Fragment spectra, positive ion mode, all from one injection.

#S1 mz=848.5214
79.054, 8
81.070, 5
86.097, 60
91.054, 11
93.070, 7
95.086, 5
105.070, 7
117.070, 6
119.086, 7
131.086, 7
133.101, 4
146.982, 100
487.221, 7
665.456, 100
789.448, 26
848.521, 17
Likely formula C48H76NO8P ([M+Na]+, ion C48H76NNaO8P+). Class: Glycerophospholipids. Confidence 0.95. RT = 344 s.
Peaks: 79.054 = C6H7+ | 81.070 = C6H9+ | 86.097 = C5H12N+ | 91.054 = C7H7+ | 93.070 = C7H9+ | 95.086 = C7H11+ | 105.070 = C8H9+ | 117.070 = C9H9+ | 119.086 = C9H11+ | 131.086 = C10H11+ | 133.101 = C10H13+ | 146.982 = C2H5NaO4P+ | 789.448 = C45H67NaO8P+ | 848.521 = precursor

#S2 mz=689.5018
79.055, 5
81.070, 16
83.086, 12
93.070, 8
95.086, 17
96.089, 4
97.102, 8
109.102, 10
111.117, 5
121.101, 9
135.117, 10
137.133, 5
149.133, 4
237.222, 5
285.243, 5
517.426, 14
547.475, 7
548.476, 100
Fragments with one fitting formula: 135.117 C10H15+, 121.101 C9H13+, 111.117 C8H15+, 109.102 C8H13+, 97.102 C7H13+, 95.086 C7H11+, 93.070 C7H9+, 83.086 C6H11+, 81.070 C6H9+. RT = 365 s

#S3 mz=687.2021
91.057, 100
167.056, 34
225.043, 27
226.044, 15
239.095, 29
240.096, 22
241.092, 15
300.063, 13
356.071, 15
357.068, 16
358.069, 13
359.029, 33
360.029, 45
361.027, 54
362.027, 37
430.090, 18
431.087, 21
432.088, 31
No confident match or formula. RT = 459 s

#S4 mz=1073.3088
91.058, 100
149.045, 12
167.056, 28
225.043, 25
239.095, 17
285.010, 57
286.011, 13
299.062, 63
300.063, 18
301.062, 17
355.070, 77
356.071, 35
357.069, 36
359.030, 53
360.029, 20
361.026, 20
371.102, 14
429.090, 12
Likely siloxane background ion. Confidence 0.95. RT = 468 s

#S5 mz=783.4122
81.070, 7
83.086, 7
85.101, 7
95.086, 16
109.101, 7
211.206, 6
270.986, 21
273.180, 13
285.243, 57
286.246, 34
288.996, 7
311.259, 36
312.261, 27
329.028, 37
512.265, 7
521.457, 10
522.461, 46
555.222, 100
Fragments with one fitting formula: 109.101 C8H13+, 95.086 C7H11+, 85.101 C6H13+, 83.086 C6H11+, 81.070 C6H9+. RT = 454 s

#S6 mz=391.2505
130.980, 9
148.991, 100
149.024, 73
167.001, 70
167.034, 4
Tentative composition C20H39O5S+. Another ion of the same compound would help confirm this. Confidence 0.53. RT = 377 s.
Peaks: 130.980 = C4H3O3S+ | 148.991 = C4H5O4S+ | 167.001 = C4H7O5S+

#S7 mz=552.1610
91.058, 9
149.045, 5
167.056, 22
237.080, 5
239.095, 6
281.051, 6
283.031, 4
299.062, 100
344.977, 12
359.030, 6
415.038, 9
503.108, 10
Likely siloxane background ion. Confidence 0.95. RT = 383 s

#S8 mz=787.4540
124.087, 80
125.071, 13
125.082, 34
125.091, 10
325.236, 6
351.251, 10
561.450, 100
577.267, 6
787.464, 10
Fragments with one fitting formula: 125.082 C5H9N4+, 125.071 C6H9N2O+, 124.087 C6H10N3+. RT = 429 s

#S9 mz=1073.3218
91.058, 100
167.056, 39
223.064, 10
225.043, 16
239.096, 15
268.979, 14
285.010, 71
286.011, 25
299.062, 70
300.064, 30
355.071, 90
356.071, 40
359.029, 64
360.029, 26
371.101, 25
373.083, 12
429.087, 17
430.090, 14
Likely siloxane background ion. Confidence 0.95. RT = 465 s

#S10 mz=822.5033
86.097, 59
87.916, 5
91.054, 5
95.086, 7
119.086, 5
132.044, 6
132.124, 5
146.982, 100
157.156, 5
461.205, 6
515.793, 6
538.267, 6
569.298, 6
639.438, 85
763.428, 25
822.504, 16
A weak lead: PC 38:9, C46H74NO8P, [M+Na]+. Confidence 0.59. RT = 405 s.
Peaks: 86.097 = C5H12N+ | 91.054 = C7H7+ | 95.086 = C7H11+ | 119.086 = C9H11+ | 132.044 = C8H6NO+ | 146.982 = C2H5NaO4P+ | 822.504 = precursor

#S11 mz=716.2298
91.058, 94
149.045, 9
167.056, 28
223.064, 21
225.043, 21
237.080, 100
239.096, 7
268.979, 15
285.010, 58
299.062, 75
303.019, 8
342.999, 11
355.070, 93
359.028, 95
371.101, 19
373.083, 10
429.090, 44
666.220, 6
Likely siloxane background ion. Confidence 0.95. RT = 408 s

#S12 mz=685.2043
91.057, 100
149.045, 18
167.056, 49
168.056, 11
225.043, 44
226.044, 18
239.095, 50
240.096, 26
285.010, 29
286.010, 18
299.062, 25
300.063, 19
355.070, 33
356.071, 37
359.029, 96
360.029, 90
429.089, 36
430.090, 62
Fragments with one fitting formula: 168.056 C10H6N3+, 149.045 C5H9O5+. RT = 458 s

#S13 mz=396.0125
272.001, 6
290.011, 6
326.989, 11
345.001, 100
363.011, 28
Candidate ion formulas, none certain: C15H11FN3O5S2+ (score 0.26, explains 94%). RT = 198 s

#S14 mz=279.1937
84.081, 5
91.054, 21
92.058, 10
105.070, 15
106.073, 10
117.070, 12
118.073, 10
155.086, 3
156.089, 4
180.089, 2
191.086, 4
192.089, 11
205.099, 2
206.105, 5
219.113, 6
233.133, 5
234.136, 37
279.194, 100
Losses from the precursor: C2H7N to 234.136. Fragments with one fitting formula: 117.070 C9H9+, 105.070 C8H9+, 91.054 C7H7+, 84.081 C5H10N+. RT = 291 s

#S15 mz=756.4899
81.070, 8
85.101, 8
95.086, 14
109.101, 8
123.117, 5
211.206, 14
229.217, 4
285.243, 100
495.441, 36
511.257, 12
Fragments with one fitting formula: 109.101 C8H13+, 95.086 C7H11+, 85.101 C6H13+, 81.070 C6H9+. RT = 464 s

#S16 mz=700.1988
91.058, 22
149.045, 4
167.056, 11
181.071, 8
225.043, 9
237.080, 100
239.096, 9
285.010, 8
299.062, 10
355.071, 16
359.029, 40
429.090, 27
Likely siloxane background ion. Confidence 0.95. RT = 374 s

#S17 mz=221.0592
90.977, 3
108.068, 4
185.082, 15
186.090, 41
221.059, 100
Likely formula C10H9ClN4 ([M+H]+, ion C10H10ClN4+). Confidence 0.76. RT = 222 s.
Ranked candidates for C10H9ClN4 [M+H]+: 22% 4-N-(6-chloropyridazin-3-yl)benzene-1,4-diamine, Nc1ccc(Nc2ccc(Cl)nn2)cc1 | 3% Nc1ccc(Nc2nccc(Cl)n2)cc1 (in silico) | 75% something else
Peaks: 185.082 = C10H9N4+ | 186.090 = C10H10N4+• | 221.059 = precursor

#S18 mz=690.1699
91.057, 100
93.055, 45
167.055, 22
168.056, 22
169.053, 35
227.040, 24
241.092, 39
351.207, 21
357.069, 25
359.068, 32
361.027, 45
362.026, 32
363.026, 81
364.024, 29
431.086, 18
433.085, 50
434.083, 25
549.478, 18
Fragments with one fitting formula: 168.056 C10H6N3+, 93.055 C3H9O3+. RT = 461 s

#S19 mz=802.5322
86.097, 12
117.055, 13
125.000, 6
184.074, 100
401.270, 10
Fragments with one fitting formula: 117.055 C5H9O3+, 86.097 C5H12N+. RT = 337 s

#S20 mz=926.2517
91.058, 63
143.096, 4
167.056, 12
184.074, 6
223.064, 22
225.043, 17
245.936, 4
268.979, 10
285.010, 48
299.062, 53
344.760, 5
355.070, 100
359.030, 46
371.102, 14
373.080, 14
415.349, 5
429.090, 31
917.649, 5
Likely siloxane background ion. Confidence 0.95. RT = 375 s

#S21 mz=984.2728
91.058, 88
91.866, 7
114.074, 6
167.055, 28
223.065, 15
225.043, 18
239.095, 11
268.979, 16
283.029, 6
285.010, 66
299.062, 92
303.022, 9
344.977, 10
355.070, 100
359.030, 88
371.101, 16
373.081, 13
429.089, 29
Likely siloxane background ion. Confidence 0.95. RT = 429 s

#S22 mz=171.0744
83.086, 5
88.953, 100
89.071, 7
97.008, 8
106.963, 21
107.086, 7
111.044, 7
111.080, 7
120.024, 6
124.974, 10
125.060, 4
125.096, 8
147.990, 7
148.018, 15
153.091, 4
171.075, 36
Fragments with one fitting formula: 89.071 C3H9N2O+. RT = 60 s

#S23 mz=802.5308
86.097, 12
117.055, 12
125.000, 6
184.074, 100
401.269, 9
Fragments with one fitting formula: 117.055 C5H9O3+, 86.097 C5H12N+. RT = 390 s

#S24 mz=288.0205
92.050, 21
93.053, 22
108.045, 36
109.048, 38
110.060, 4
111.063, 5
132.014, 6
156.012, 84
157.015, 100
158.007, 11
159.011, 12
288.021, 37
[M+H]+ of C10H10ClN3O3S; a weak lead is Cc1onc(NS(=O)(=O)c2ccc(N)cc2)c1Cl or something close to it. Confidence 0.52. RT = 221 s.
Ranked candidates for C10H10ClN3O3S [M+H]+: 42% Cc1onc(NS(=O)(=O)c2ccc(N)cc2)c1Cl | 58% something else
Peaks: 92.050 = C6H6N+ | 108.045 = C6H6NO+ | 110.060 = C6H8NO+ | 156.012 = C6H6NO2S+ | 159.011 = C6H7O3S+ | 288.021 = precursor

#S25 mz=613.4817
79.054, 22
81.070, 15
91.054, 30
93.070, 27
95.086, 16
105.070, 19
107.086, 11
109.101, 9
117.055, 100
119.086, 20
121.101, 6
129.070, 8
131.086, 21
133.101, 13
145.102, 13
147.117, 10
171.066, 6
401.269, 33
Fragments with one fitting formula: 171.066 C8H11O4+, 147.117 C11H15+, 145.102 C11H13+, 133.101 C10H13+, 131.086 C10H11+, 129.070 C10H9+, 121.101 C9H13+, 119.086 C9H11+, 117.055 C5H9O3+, 109.101 C8H13+, 107.086 C8H11+, 105.070 C8H9+, 95.086 C7H11+, 93.070 C7H9+, 91.054 C7H7+, 81.070 C6H9+, 79.054 C6H7+. RT = 352 s

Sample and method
MS platform: Q Exactive
Study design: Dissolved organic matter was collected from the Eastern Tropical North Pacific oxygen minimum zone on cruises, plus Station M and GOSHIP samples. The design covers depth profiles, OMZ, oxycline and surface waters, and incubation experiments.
Sample: method: C18 reverse phase, Q Exactive, positive ESI; run type: pooled QC
Data set: Lab ETNP 2017 and 2018
Keywords: DOM, marine metabolomes
